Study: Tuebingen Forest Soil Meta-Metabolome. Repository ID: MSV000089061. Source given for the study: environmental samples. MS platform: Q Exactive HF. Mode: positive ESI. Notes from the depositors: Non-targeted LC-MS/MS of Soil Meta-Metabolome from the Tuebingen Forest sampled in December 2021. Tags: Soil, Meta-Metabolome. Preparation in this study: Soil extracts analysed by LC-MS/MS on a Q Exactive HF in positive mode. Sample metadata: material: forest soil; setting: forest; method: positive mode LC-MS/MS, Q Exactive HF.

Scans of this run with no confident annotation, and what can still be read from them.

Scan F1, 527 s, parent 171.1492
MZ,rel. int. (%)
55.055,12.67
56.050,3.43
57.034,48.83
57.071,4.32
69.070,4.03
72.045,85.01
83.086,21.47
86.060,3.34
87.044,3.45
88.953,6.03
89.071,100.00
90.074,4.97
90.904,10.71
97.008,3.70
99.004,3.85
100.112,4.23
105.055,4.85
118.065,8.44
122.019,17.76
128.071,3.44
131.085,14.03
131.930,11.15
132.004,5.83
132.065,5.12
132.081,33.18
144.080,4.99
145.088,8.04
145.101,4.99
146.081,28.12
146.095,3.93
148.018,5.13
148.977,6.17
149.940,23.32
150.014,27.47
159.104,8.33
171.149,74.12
Likely formula C9H18N2O ([M+H]+, ion C9H19N2O+).
Peak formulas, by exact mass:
- m/z 55.055 C4H7+
- m/z 57.034 C3H5O+
- m/z 57.071 C4H9+
- m/z 69.070 C5H9+
- m/z 72.045 C3H6NO+ (loss of C6H13N)
- m/z 83.086 C6H11+ (loss of C3H8N2O)
- m/z 89.071 C3H9N2O+ (loss of C6H10)
- m/z 100.112 C6H14N+ (loss of C3H5NO)
- m/z 171.149 C9H19N2O+ (precursor)

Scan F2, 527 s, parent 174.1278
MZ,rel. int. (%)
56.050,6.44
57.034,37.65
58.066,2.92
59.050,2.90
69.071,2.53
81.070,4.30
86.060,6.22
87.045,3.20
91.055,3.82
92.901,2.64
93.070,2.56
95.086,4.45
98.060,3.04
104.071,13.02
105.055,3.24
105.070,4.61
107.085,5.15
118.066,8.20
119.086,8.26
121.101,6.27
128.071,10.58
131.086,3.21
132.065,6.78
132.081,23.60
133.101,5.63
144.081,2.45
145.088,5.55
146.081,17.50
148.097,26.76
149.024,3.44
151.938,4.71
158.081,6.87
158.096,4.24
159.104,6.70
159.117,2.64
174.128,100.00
Best ion formula, uncertain: C12H16N+.

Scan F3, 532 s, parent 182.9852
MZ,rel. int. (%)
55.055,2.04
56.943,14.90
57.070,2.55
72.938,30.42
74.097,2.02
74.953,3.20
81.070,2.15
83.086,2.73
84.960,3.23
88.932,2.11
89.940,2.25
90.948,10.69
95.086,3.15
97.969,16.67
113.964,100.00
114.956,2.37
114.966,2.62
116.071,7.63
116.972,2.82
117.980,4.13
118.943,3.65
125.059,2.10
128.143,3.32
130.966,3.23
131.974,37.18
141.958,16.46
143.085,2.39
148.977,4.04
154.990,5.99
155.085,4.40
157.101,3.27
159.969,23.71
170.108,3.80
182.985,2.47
Reads as inorganic or metal-containing ion.

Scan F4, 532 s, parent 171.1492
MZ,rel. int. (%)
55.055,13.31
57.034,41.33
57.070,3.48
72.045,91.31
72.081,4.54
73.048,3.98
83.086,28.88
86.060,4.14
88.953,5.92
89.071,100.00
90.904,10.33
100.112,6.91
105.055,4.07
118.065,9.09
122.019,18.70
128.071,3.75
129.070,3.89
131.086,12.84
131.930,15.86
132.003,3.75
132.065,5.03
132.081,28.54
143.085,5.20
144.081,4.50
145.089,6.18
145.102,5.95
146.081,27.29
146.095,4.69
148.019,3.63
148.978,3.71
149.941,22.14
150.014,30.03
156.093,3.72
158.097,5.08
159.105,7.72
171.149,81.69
Likely formula C9H18N2O ([M+H]+, ion C9H19N2O+).
Peak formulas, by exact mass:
- m/z 55.055 C4H7+
- m/z 57.034 C3H5O+
- m/z 72.045 C3H6NO+ (loss of C6H13N)
- m/z 72.081 C4H10N+ (loss of C5H9NO)
- m/z 83.086 C6H11+ (loss of C3H8N2O)
- m/z 86.060 C4H8NO+ (loss of C5H11N)
- m/z 89.071 C3H9N2O+ (loss of C6H10)
- m/z 100.112 C6H14N+ (loss of C3H5NO)
- m/z 171.149 C9H19N2O+ (precursor)

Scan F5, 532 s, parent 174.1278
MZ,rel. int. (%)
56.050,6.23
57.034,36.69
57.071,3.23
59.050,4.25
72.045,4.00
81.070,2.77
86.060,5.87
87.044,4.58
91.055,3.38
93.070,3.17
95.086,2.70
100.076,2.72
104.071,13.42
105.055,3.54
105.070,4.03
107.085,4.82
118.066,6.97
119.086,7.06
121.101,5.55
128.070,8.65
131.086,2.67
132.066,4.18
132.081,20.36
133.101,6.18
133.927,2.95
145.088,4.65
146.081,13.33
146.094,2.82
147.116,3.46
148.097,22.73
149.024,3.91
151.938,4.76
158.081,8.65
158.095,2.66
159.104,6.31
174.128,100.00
Best ion formula, uncertain: C12H16N+.

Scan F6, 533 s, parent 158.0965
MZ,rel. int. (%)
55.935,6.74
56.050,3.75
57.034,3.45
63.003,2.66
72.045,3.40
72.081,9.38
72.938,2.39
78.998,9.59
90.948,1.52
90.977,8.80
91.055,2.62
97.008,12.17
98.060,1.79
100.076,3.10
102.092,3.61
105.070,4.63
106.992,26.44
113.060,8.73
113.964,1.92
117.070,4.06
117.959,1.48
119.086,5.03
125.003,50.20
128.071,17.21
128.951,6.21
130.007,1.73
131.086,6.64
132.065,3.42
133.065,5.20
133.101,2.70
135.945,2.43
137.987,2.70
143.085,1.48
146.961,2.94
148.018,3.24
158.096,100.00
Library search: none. No confident formula. Neutral losses: HCN to 131.086. By mass alone: 131.086 C10H11+, 117.070 C9H9+, 105.070 C8H9+, 91.055 C7H7+.

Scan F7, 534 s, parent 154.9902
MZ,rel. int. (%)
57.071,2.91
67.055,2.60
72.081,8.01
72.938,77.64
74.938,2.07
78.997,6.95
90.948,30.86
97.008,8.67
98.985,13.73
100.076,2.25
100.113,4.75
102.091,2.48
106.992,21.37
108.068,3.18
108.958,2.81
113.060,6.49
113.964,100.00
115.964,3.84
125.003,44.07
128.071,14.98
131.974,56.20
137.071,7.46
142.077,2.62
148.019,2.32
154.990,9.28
Likely iron adduct ion: FeC4H7N2O+.

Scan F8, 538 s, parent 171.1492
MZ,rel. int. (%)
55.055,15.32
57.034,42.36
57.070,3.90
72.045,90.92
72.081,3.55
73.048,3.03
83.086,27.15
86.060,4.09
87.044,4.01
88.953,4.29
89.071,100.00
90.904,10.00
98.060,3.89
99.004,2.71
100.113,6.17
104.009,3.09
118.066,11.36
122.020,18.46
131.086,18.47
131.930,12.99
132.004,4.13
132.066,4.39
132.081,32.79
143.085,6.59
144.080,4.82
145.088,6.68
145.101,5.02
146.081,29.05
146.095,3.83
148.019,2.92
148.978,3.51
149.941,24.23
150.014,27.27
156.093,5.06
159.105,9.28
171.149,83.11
Likely formula C9H18N2O ([M+H]+, ion C9H19N2O+).
Peak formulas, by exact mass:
- m/z 55.055 C4H7+
- m/z 57.034 C3H5O+
- m/z 72.045 C3H6NO+ (loss of C6H13N)
- m/z 83.086 C6H11+ (loss of C3H8N2O)
- m/z 86.060 C4H8NO+ (loss of C5H11N)
- m/z 89.071 C3H9N2O+ (loss of C6H10)
- m/z 100.113 C6H14N+ (loss of C3H5NO)
- m/z 171.149 C9H19N2O+ (precursor)

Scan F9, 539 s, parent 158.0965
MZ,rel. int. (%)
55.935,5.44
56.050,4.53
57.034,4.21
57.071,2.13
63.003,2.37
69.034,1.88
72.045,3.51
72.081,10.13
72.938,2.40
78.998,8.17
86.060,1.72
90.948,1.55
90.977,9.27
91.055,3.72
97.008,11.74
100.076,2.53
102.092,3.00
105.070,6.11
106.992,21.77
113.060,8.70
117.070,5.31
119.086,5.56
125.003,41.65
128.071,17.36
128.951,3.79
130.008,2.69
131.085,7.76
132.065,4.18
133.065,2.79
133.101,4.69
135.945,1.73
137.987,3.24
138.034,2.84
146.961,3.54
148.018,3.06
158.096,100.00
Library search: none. No confident formula. Neutral losses: HCN to 131.085. By mass alone: 131.085 C10H11+, 119.086 C9H11+, 117.070 C9H9+, 105.070 C8H9+, 91.055 C7H7+.

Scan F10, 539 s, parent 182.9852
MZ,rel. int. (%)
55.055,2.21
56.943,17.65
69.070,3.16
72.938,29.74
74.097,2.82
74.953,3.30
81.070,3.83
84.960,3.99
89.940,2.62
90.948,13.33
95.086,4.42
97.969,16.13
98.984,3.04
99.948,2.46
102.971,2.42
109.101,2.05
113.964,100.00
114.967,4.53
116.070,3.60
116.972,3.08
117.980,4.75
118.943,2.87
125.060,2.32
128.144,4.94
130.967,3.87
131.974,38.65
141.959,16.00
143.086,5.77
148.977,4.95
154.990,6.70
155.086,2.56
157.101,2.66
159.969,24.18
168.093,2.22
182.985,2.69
Reads as inorganic or metal-containing ion.

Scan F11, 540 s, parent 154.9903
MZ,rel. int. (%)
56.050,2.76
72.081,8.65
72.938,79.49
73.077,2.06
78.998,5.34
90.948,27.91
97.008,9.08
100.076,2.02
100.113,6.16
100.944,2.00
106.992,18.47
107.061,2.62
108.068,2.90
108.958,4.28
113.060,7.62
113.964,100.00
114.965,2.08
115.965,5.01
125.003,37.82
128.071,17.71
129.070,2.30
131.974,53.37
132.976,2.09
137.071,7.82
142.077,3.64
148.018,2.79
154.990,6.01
Likely iron adduct ion: FeC4H7N2O+.

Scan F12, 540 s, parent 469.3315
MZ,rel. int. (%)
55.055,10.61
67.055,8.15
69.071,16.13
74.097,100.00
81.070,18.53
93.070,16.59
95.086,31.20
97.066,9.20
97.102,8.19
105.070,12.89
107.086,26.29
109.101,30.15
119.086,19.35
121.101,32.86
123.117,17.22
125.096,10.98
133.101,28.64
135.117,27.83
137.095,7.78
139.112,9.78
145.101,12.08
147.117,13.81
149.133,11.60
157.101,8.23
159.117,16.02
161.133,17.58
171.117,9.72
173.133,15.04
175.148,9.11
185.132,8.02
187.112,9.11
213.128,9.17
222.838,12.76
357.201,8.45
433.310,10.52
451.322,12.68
Likely formula C30H44O4 ([M+H]+, ion C30H45O4+). Class: Prenol lipids.
Peak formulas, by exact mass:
- m/z 55.055 C4H7+
- m/z 67.055 C5H7+
- m/z 69.071 C5H9+
- m/z 81.070 C6H9+
- m/z 93.070 C7H9+
- m/z 95.086 C7H11+
- m/z 97.066 C6H9O+
- m/z 97.102 C7H13+
- m/z 105.070 C8H9+
- m/z 107.086 C8H11+
- m/z 109.101 C8H13+
- m/z 119.086 C9H11+
- m/z 123.117 C9H15+
- m/z 125.096 C8H13O+
- m/z 135.117 C10H15+
- m/z 139.112 C9H15O+
- m/z 145.101 C11H13+
- m/z 147.117 C11H15+
- m/z 149.133 C11H17+
- m/z 157.101 C12H13+
- m/z 159.117 C12H15+
- m/z 161.133 C12H17+
- m/z 171.117 C13H15+
- m/z 173.133 C13H17+
- m/z 175.148 C13H19+
- m/z 185.132 C14H17+
- m/z 187.112 C13H15O+
- m/z 213.128 C15H17O+
- m/z 433.310 C30H41O2+ (loss of 2 H2O)
- m/z 451.322 C30H43O3+ (loss of H2O)

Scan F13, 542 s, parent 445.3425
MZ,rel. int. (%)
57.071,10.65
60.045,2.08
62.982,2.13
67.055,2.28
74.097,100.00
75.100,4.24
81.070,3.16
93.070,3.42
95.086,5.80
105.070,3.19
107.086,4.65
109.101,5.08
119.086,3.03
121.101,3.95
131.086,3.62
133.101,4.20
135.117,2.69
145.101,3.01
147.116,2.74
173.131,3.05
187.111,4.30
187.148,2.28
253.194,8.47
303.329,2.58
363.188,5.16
Best ion formula, uncertain: C27H45N2O3+. Another ion of the same compound would help confirm this.
Peak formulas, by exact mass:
- m/z 57.071 C4H9+
- m/z 74.097 C4H12N+
- m/z 95.086 C7H11+
- m/z 107.086 C8H11+
- m/z 109.101 C8H13+
- m/z 187.111 C13H15O+
- m/z 253.194 C19H25+

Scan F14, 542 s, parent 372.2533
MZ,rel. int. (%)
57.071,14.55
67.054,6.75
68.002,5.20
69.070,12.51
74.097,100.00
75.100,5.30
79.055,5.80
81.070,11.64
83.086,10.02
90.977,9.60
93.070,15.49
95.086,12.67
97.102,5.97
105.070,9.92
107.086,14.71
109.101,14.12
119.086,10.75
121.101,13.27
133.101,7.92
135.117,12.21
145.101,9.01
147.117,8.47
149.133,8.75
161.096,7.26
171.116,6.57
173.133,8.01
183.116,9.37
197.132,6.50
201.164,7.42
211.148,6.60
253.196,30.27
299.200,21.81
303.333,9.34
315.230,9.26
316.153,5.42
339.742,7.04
Best ion formula, uncertain: C23H34NO3+.
Peak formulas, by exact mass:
- m/z 57.071 C4H9+
- m/z 67.054 C5H7+
- m/z 69.070 C5H9+
- m/z 74.097 C4H12N+
- m/z 79.055 C6H7+
- m/z 81.070 C6H9+
- m/z 83.086 C6H11+
- m/z 93.070 C7H9+
- m/z 95.086 C7H11+
- m/z 97.102 C7H13+
- m/z 105.070 C8H9+
- m/z 107.086 C8H11+
- m/z 109.101 C8H13+
- m/z 119.086 C9H11+
- m/z 135.117 C10H15+
- m/z 145.101 C11H13+
- m/z 147.117 C11H15+
- m/z 149.133 C11H17+
- m/z 161.096 C11H13O+
- m/z 173.133 C13H17+
- m/z 183.116 C14H15+
- m/z 197.132 C15H17+
- m/z 201.164 C15H21+
- m/z 211.148 C16H19+
- m/z 253.196 C19H25+

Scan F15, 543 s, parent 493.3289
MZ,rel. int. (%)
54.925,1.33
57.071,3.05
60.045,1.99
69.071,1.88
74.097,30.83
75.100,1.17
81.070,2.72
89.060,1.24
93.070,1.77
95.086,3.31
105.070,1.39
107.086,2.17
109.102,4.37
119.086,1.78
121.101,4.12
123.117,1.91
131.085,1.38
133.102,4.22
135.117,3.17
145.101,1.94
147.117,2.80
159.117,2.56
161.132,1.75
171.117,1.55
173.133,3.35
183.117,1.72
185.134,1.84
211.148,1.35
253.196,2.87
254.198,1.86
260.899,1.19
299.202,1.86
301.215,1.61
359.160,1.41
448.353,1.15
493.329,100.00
Likely formula C30H46O4 ([M+Na]+, ion C30H46NaO4+).

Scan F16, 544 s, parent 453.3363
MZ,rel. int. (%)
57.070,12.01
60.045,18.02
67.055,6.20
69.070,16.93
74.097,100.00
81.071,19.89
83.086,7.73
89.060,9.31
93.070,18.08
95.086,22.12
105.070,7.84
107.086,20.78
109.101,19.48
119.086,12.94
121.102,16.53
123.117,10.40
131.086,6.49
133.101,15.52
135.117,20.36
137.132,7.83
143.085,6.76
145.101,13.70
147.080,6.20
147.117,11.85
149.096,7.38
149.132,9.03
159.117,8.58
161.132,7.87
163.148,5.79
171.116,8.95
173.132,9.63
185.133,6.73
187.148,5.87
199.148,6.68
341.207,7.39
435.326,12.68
Composition C30H45O3+; not identified further.
Peak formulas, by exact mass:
- m/z 57.070 C4H9+
- m/z 67.055 C5H7+
- m/z 69.070 C5H9+
- m/z 81.071 C6H9+
- m/z 83.086 C6H11+
- m/z 93.070 C7H9+
- m/z 95.086 C7H11+
- m/z 105.070 C8H9+
- m/z 107.086 C8H11+
- m/z 109.101 C8H13+
- m/z 119.086 C9H11+
- m/z 123.117 C9H15+
- m/z 131.086 C10H11+
- m/z 135.117 C10H15+
- m/z 137.132 C10H17+
- m/z 143.085 C11H11+
- m/z 145.101 C11H13+
- m/z 147.080 C10H11O+
- m/z 147.117 C11H15+
- m/z 149.096 C10H13O+
- m/z 149.132 C11H17+
- m/z 159.117 C12H15+
- m/z 161.132 C12H17+
- m/z 163.148 C12H19+
- m/z 171.116 C13H15+
- m/z 173.132 C13H17+
- m/z 185.133 C14H17+
- m/z 187.148 C14H19+
- m/z 199.148 C15H19+
- m/z 435.326 C30H43O2+ (loss of H2O)
